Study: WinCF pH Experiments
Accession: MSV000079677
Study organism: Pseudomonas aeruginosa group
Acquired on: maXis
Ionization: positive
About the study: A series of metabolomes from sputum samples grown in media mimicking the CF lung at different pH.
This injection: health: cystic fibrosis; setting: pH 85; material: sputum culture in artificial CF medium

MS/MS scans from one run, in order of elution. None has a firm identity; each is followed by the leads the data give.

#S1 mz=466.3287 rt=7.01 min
++++, >60%: [294.3135 [C20H40N+ (loss of C3H9O6P)]]
+++, 25-60%: [312.3269 [C20H42NO+ (loss of C3H7O5P)]]
++, 5-25%: [64.0949, 96.0529, 98.9835 [H4O4P+], 112.1121 [C7H14N+], 155.0128, 175.1228, 180.0790 [C6H15NO3P+], 184.1024, 216.9927, 231.1421, 231.2751, 249.1278, 274.1447, 292.6912, 295.3202, 295.3694, 333.1781, 350.2706 [C21H36NO3+ (loss of C2H13O3P)], 392.3445, 449.2296]
Call: Best ion formula, uncertain: C23H49NO6P+.

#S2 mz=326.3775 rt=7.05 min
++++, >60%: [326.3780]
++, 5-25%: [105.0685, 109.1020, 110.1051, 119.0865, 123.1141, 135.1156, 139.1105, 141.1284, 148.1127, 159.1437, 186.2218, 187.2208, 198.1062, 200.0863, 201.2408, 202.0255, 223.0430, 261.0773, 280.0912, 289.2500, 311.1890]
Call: Best ion formula, uncertain: C22H48N+.

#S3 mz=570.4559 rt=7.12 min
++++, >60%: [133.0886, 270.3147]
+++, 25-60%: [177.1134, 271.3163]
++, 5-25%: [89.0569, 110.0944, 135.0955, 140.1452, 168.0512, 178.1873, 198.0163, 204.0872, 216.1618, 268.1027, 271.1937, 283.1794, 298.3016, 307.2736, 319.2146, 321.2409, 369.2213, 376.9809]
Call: Ion formula C29H64NO9+; adduct and structure open. A better scan would help confirm this.

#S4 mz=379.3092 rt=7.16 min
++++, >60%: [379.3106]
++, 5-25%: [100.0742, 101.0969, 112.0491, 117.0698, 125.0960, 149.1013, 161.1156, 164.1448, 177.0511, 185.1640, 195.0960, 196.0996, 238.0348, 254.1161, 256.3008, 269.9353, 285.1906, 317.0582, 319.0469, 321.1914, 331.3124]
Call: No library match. Formula: undetermined. Low-mass fragments fit 117.0698 C9H9+, 101.0969 C6H13O+.

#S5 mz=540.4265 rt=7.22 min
++++, >60%: [270.2798 [C17H36NO+]]
+++, 25-60%: [540.4247 [C31H58NO6+ precursor]]
++, 5-25%: [98.9875, 99.0805 [C6H11O+], 144.0740, 154.8573, 155.1020, 158.0346, 165.1701, 184.0707, 197.0785, 213.1043, 241.1090, 271.2834, 288.2894 [C17H38NO2+], 297.1702 [C16H25O5+], 301.1548, 323.0322, 354.7904, 403.8099, 440.8058, 538.5888]
Call: Best ion formula, uncertain: C31H58NO6+.

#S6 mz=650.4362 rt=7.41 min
++++, >60%: [184.0734 [C5H15NO4P+]]
++, 5-25%: [123.1139, 124.9972, 140.1451, 185.0783, 264.2645, 279.1101 [C14H17NO5+•], 286.2451, 306.2604, 346.1567, 350.2865, 351.2195, 352.1813, 355.1719, 371.3019, 383.3601, 413.2790 [C23H42O4P+], 421.2657, 469.2100, 478.3347, 510.3410, 511.4110 [C27H60O6P+ (loss of C6H5NO3)]]
Call: Best ion formula, uncertain: C33H65NO9P+. A better scan would help confirm this.

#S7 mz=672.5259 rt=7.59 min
++++, >60%: [133.0865 [C6H13O3+]]
+++, 25-60%: [177.1108 [C8H17O4+], 221.1396 [C10H21O5+], 323.1797]
++, 5-25%: [59.9303, 117.0904 [C6H13O2+], 124.0798, 127.1457, 134.0870, 141.1617, 175.0966 [C8H15O4+], 184.0733 [C9H12O4+•], 197.2239, 205.0967, 252.2638, 285.2773 [C18H37O2+], 325.2718 [C20H37O3+], 327.2113, 346.2423, 433.1851, 490.2686, 656.5106]
Call: Best ion formula, uncertain: C34H74NO11+.
Candidates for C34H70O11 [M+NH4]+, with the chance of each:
CCCCCCCCCCCCCCOCCOCCOCCOCCOCCOCCOCCOCCOCCOCCO 18%
CCCCCCCCCCOCCOCCOCCOCCOCCOCCOCCOCCOCCOCCOCCCC 5%
CCCCCCCCCCCCOCCOCCOCCOCCOCCOCCOCCOCCOCCOCCOCC 4%
CCCCCCCOCCOCCOCCOCCOCCOCCOCCOCCOCCOCCOCCCCCCC 4%
CCCCCCCCOCCOCCOCCOCCOCCOCCOCCOCCOCCOCCOCCCCCC 4%
other 65%

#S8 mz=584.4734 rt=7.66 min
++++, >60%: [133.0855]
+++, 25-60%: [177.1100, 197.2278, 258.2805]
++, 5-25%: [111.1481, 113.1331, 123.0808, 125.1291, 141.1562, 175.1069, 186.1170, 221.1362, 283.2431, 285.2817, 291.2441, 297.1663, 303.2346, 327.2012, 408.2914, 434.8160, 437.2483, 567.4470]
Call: Best ion formula, uncertain: C30H66NO9+.

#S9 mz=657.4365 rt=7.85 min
++++, >60%: [267.1226 [C14H19O5+], 323.1854 [C18H27O5+]]
+++, 25-60%: [259.1679 [C17H23O2+], 324.1917, 433.1863 [C23H29O8+]]
++, 5-25%: [167.0713, 219.1765, 224.1904, 260.2076, 261.1793, 268.1245, 379.2440, 415.1708, 416.1844, 417.1847, 434.1932, 471.2362 [C27H35O7+ (loss of C12H26O)], 472.2403, 489.2492 [C27H37O8+ (loss of C12H24)], 527.2997 [C31H43O7+ (loss of C8H18O)], 528.3029, 615.3593]
Call: Tentatively CC(C)(C)c1cc(CCC(=O)OCC(CO)(CO)COC(=O)CCc2cc(C(C)(C)C)c(O)c(C(C)(C)C)c2)cc(C(C)(C)C)c1O or a related isomer (C39H60O8, [M+H]+).
Candidates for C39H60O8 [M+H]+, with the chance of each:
CC(C)(C)c1cc(CCC(=O)OCC(CO)(CO)COC(=O)CCc2cc(C(C)(C)C)c(O)c(C(C)(C)C)c2)cc(C(C)(C)C)c1O 36%
CC(C)(C)c1cc(CCC(=O)OCC(C)(COC(=O)CCc2cc(C(C)(C)C)c(O)c(C(C)(C)C)c2)C(O)O)cc(C(C)(C)C)c1O 7%
other 57%

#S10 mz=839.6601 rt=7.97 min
++++, >60%: [184.0740 [C5H15NO4P+]]
++, 5-25%: [185.0777, 204.0881, 204.1210, 208.0102, 394.3228, 401.2766 [C17H42N2O6P+], 487.2266, 531.1874, 553.2321, 569.4797, 578.5170, 579.5361, 580.5295 [C36H70NO4+], 581.5344, 645.5592, 656.5448, 777.4839, 780.5907 [C45H83NO7P+ (loss of C3H9N)], 782.5327, 782.5927, 839.6556 [C48H92N2O7P+ precursor]]
Call: A weak lead: PC O-40:5, C48H88NO7P, [M+NH4]+. A better scan would help confirm this.

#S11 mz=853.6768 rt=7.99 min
++++, >60%: [184.0749 [C12H10NO+]]
++, 5-25%: [98.9853, 118.0868 [C5H12NO2+], 139.0623, 184.1883, 185.0776, 186.0735, 204.0858, 235.0382, 246.0935, 312.2479, 339.6780, 533.8752, 559.5005, 578.5164 [C36H68NO4+], 578.5517 [C37H72NO3+], 593.6038 [C43H77+], 794.5869, 795.5942, 797.5758, 808.9784, 851.6348]
Call: A weak lead: SM 44:4;O3, C49H93N2O7P, [M+H]+.

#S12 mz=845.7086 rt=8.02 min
++++, >60%: [184.0742]
++, 5-25%: [125.0003 [C2H6O4P+], 185.0771, 186.0792, 207.9923, 223.0932, 311.2553, 661.6085, 840.6795, 843.6926, 845.7001 [C48H98N2O7P+ precursor]]
+, <5%: [166.0551, 186.0494, 274.1250, 283.0494, 301.9866, 364.3223, 563.5195, 634.4571, 662.7590, 673.2239, 750.4987]
Call: Ion C48H98N2O7P+, likely [M+NH4]+ of C48H94NO7P; structure open.

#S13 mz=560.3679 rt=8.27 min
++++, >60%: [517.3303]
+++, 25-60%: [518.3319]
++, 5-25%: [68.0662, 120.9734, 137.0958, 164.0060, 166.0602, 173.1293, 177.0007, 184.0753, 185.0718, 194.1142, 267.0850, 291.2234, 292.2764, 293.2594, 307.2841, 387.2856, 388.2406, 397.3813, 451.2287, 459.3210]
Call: Best ion formula, uncertain: C27H56NNaO7P+.

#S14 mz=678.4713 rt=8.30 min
++++, >60%: [184.0728 [C5H15NO4P+]]
++, 5-25%: [155.1467, 158.0770, 159.0682, 176.1238, 185.0780, 199.0975 [C10H15O4+], 205.0852 [C12H13O3+], 224.1365, 240.0938, 259.1726, 319.2277 [C20H31O3+], 321.2317, 323.2499, 327.2470, 336.1380, 381.2909, 405.3329, 415.2698, 482.5316 [C32H68NO+ (loss of C3HO8P)], 536.4651 [C33H62NO4+ (loss of C2H7O5P)], 678.4639 [C35H69NO9P+ precursor]]
Call: Best ion formula, uncertain: C35H69NO9P+. Class: Glycerophospholipids.

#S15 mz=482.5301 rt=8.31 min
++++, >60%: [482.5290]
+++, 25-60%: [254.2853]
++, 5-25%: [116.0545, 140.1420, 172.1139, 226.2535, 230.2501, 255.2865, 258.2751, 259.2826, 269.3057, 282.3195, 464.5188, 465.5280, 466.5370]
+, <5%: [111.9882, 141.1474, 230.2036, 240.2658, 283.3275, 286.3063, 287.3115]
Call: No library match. Formula: undetermined. Mass differences fit H2O to 464.5188.

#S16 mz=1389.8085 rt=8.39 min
++++, >60%: [366.1416, 512.1961 [C20H34NO14+]]
+++, 25-60%: [513.1930]
++, 5-25%: [204.0936 [C16H12+•], 350.1409 [C24H18N2O+•], 367.1376 [C18H23O8+], 368.1649 [C25H22NO2+], 378.1172 [C18H20NO8+], 430.6779, 471.2629 [C30H35N2O3+], 514.1978, 519.4896, 530.2046, 536.4961, 554.5016, 604.5379, 674.2568, 699.5801, 725.5631, 836.2927, 853.9249, 1189.1571]
Call: Best ion formula, uncertain: C66H121N2O28+. Class: Sphingolipids.
Candidates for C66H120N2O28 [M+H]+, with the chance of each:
Fuc-GA1 t18:0/16:1, CCCCCCCCCC=CCCCCC(=O)NC(COC1OC(CO)C(OC2OC(CO)C(OC3OC(CO)C(O)C(OC4OC(CO)C(O)C(O)C4OC4OC(C)C(O)C(O)C4O)C3NC(C)=O)C(O)C2O)C(O)C1O)C(O)C(O)CCCCCCCCCCCCCC 8%
NOR1 d18:0/16:1, CCCCCCCCCC=CCCCCC(=O)NC(COC1OC(CO)C(OC2OC(CO)C(OC3OC(CO)C(O)C(OC4OC(CO)C(OC5OC(CO)C(O)C(O)C5O)C(O)C4NC(C)=O)C3O)C(O)C2O)C(O)C1O)C(O)CCCCCCCCCCCCCCC 4%
GalGb4Cer d18:1/16:0, CCCCCCCCCCCCCC=CC(O)C(COC1OC(CO)C(OC2OC(CO)C(OC3OC(CO)C(O)C(OC4OC(CO)C(O)C(OC5OC(CO)C(O)C(O)C5O)C4NC(C)=O)C3O)C(O)C2O)C(O)C1O)NC(=O)CCCCCCCCCCCCCCC 4%
NOR1 d18:1/16:0, CCCCCCCCCCCCCC=CC(O)C(COC1OC(CO)C(OC2OC(CO)C(OC3OC(CO)C(O)C(OC4OC(CO)C(OC5OC(CO)C(O)C(O)C5O)C(O)C4NC(C)=O)C3O)C(O)C2O)C(O)C1O)NC(=O)CCCCCCCCCCCCCCC 4%
other 80%

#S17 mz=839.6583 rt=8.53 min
++++, >60%: [184.0743]
++, 5-25%: [82.0679, 95.0852 [C7H11+], 185.0751, 191.1787 [C14H23+], 239.2336, 358.2995, 409.2562, 552.4944 [C34H66NO4+], 579.5411, 581.5880, 597.5029 [C36H70O4P+], 643.6171, 781.5920, 797.5323, 810.7617, 823.7290, 836.6120]
+, <5%: [436.1727, 569.2006, 663.4754, 836.6823]
Call: A weak lead: PC O-40:5, C48H88NO7P, [M+NH4]+. A better scan would help confirm this.

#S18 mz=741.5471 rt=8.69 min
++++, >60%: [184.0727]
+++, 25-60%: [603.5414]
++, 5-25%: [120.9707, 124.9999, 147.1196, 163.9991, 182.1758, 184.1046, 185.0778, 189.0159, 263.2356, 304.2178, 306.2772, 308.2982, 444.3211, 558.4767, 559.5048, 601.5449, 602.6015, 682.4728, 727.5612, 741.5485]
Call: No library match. Formula: undetermined. Mass differences fit C3H9N to 682.4728.

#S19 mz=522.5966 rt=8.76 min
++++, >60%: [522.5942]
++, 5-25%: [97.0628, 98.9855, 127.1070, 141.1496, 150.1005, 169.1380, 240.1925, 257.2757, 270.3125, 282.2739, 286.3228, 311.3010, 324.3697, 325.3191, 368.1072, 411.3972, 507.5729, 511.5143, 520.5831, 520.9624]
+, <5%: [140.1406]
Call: Best ion formula, uncertain: C36H76N+.

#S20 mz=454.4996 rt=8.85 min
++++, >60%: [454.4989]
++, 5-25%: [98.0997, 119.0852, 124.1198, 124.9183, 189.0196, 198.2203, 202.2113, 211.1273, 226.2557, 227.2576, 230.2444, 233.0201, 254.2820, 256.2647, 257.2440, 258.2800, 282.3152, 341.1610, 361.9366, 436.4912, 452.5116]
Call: Best ion formula, uncertain: C30H64NO+. A better scan would help confirm this.

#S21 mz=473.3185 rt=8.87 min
++++, >60%: [361.1935 [C21H30O3P+ (loss of C8H16)]]
+++, 25-60%: [249.0700, 305.1313 [C17H22O3P+ (loss of C12H24)]]
++, 5-25%: [147.1321, 189.1668, 229.1790, 248.9678, 260.1977, 278.2310, 305.0271, 306.1283, 306.1389 [C17H23O3P+•], 307.1484, 323.3072, 349.6905, 361.2523, 361.3047, 361.3311, 362.1909, 363.1996, 417.2587, 418.2475]
Call: Ion C29H46O3P+, likely [M+H]+ of C29H45O3P; structure open. Class: Benzene and substituted derivatives. A better scan would help confirm this.
Candidates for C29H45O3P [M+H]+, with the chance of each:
CC(C)(C)c1ccc(OP(C)(=O)Oc2ccc(C(C)(C)C)cc2C(C)(C)C)c(C(C)(C)C)c1 20%
bis(2,4-ditert-butylphenyl) methyl phosphite, COP(Oc1ccc(C(C)(C)C)cc1C(C)(C)C)Oc1ccc(C(C)(C)C)cc1C(C)(C)C 11%
Cc1cc(C(C)(C)C)c(OP(O)Oc2ccc(C(C)(C)C)cc2C(C)(C)C)c(C(C)(C)C)c1 9%
other 60%

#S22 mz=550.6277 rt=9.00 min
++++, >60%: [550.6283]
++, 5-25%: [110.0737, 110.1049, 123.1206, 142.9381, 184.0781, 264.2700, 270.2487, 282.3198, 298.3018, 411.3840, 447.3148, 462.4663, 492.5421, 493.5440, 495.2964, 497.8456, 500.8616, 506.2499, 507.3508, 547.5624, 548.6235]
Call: Best ion formula, uncertain: C38H80N+. Some main peaks are unassigned, so the spectrum may be mixed.
